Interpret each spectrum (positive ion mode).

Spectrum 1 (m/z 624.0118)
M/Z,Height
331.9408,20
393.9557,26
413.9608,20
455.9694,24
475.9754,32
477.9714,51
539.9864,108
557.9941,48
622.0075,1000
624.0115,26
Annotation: Reads as inorganic or metal-containing ion. (p = 0.80). tR 468 s.

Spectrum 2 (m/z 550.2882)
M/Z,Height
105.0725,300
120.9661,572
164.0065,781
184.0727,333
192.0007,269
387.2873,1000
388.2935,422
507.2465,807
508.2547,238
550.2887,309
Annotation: Tentative composition C27H46NNaO7P+. (p = 0.80). tR 348 s.

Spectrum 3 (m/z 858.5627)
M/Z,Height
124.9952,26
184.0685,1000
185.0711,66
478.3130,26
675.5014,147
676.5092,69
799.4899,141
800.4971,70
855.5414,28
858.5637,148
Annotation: Losses from the precursor: C3H9N to 799.4899. Tentative composition C47H82NNaO9P+. (p = 0.68). tR 504 s.

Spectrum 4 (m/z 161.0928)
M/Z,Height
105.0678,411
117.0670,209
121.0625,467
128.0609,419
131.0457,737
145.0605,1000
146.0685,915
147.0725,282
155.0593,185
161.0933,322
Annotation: Not annotated. tR 393 s.

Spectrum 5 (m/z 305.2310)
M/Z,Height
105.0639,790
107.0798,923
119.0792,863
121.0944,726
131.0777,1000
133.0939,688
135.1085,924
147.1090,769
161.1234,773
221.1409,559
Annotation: Unknown. tR 517 s.

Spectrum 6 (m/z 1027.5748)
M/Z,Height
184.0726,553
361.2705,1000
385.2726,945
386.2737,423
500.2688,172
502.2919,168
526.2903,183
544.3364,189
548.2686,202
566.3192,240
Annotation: Unassigned. tR 335 s.

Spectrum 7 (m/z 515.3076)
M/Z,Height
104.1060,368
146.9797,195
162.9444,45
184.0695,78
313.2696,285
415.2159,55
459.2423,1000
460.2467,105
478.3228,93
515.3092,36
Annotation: Losses from the precursor: C4H8 to 459.2423. Small ions: 104.1060 C5H14NO+. Possible markers: 104.1060 (choline). tR 356 s.

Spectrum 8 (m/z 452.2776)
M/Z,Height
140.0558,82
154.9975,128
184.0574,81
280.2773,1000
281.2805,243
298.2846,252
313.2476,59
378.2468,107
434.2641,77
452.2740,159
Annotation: Tentative composition C21H43NO7P+. A better scan would help confirm this. (p = 0.74). tR 388 s.

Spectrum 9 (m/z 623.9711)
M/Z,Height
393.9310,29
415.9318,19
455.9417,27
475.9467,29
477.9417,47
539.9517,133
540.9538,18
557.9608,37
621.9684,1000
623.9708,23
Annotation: Reads as inorganic or metal-containing ion. (p = 0.80). tR 429 s.

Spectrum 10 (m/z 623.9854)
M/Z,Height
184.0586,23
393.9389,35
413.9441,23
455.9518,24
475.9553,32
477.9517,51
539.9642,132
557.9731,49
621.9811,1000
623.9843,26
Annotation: Reads as inorganic or metal-containing ion. (p = 0.80). tR 389 s.

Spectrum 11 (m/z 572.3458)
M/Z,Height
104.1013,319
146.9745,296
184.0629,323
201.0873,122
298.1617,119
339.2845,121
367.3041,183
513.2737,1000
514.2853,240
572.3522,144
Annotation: Losses from the precursor: C3H9N to 513.2737. tR 424 s.

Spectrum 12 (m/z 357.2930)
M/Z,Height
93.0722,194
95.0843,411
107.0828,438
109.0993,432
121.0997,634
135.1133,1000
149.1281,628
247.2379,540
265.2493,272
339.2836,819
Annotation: Losses from the precursor: H2O to 339.2836. tR 502 s.

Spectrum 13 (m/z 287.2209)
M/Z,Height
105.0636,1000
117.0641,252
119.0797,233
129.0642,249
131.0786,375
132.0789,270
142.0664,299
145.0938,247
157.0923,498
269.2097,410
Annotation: Losses from the precursor: H2O to 269.2097. tR 517 s.

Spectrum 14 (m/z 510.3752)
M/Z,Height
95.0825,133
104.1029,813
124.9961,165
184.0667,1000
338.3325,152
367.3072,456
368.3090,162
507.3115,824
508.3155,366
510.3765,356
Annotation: Tentative composition C29H52NO6+. The call may need more than this one scan. Much of the strong signal is not assigned to this ion. tR 423 s.

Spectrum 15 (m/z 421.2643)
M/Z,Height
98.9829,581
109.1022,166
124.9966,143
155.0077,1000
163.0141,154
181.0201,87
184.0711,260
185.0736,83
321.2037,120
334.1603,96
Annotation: Small ions: 109.1022 C8H13+. tR 482 s.

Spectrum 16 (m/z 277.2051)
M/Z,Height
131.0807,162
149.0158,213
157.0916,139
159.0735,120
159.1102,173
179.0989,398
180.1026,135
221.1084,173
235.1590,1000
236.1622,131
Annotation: Losses from the precursor: C3H6 to 235.1590. tR 392 s.

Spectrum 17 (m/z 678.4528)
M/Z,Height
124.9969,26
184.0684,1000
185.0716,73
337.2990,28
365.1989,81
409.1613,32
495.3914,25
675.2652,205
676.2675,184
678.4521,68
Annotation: Tentative composition C38H65NO7P+. A better scan would help confirm this. Much of the strong signal is not assigned to this ion. tR 510 s.

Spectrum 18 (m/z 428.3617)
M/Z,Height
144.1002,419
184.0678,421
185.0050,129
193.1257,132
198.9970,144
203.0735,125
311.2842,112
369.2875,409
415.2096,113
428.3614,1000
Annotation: Losses from the precursor: C3H9N to 369.2875. tR 455 s.

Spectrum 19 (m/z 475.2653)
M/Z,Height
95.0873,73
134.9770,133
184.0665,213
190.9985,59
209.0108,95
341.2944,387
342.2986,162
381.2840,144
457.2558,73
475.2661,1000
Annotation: Losses from the precursor: H2O to 457.2558. tR 461 s.

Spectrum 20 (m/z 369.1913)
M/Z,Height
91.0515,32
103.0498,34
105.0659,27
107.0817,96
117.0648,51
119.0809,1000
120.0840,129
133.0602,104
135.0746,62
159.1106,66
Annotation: Tentative composition C19H29O7+. Possibly formed in the source. Much of the strong signal is not assigned to this ion. tR 440 s.

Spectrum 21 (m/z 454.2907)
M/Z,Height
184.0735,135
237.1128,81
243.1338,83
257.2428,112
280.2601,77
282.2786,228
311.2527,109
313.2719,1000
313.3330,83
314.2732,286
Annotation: Losses from the precursor: C2H8NO4P to 313.2719. Tentative composition C21H45NO7P+. (p = 0.90). tR 343 s.

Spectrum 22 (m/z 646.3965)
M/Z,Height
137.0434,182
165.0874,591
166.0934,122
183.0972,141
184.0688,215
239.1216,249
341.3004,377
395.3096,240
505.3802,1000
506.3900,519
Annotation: Losses from the precursor: C2H8NO4P to 505.3802. tR 485 s.

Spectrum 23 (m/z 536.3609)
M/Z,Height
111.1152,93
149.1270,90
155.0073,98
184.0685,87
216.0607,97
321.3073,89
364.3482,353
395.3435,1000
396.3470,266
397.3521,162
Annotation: Losses from the precursor: C2H8NO4P to 395.3435. Small ions: 149.1270 C6H17N2O2+, 111.1152 C8H15+. tR 469 s.

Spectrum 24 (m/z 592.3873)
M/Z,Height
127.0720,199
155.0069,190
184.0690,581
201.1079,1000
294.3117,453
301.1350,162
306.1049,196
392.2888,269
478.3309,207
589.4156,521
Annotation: Unassigned. tR 485 s.

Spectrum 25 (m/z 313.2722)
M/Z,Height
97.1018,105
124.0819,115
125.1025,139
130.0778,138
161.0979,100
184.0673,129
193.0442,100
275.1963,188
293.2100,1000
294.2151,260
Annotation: Small ions: 97.1018 C7H13+. tR 343 s.

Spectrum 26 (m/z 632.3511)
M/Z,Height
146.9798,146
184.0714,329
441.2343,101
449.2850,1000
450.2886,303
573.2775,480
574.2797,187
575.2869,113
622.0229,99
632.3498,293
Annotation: Losses from the precursor: C3H9N to 573.2775. A weak lead: PC 21:1;O2, C29H56NO10P, [M+Na]+. (p = 0.53). tR 375 s.

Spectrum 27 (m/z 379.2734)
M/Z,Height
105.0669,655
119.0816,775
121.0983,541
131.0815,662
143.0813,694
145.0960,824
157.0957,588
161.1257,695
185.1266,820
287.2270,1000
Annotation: Small ions: 145.0960 C6H13N2O2+. tR 461 s.

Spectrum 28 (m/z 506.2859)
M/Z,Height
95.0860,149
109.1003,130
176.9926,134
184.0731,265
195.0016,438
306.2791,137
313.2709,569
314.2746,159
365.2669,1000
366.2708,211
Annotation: Losses from the precursor: C2H8NO4P to 365.2669. Tentative composition C24H45NO8P+. Likely class: Glycerophospholipids. (p = 0.80). tR 360 s.

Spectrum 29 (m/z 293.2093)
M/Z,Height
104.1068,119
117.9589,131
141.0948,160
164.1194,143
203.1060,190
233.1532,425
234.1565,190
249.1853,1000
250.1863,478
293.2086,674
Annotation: Tentative composition C18H29O3+. A better scan would help confirm this. (p = 0.78). tR 345 s.

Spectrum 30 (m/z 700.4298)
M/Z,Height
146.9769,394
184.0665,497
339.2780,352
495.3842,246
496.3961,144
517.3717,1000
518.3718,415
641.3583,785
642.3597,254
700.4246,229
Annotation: Losses from the precursor: C3H9N to 641.3583. Tentative composition C38H64NNaO7P+. This ion alone may not settle the call. tR 507 s.

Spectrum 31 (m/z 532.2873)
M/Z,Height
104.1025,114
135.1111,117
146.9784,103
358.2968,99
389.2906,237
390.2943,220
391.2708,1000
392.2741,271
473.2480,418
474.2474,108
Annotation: Tentative composition C29H42NO8+. The call may need more than this one scan. (p = 0.63). tR 380 s.

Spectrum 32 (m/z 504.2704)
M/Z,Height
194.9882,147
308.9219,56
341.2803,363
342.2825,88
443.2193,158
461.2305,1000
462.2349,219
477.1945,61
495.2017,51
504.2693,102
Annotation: Tentative composition C22H44NNaO8P+. tR 405 s.

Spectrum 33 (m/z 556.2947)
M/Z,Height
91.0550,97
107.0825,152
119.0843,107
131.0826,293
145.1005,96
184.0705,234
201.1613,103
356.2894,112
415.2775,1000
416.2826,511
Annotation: Losses from the precursor: C2H8NO4P to 415.2775. Small ions: 145.1005 C11H13+, 91.0550 C7H7+. tR 377 s.

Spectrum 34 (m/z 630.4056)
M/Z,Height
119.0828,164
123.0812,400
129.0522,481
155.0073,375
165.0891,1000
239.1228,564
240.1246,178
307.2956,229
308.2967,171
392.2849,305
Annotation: Small ions: 123.0812 C8H11O+. tR 503 s.

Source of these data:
Sample origin: Homo sapiens
Mass spectrometer: maXis
Sample: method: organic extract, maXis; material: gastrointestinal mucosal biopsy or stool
Data set: Human dataset
Repository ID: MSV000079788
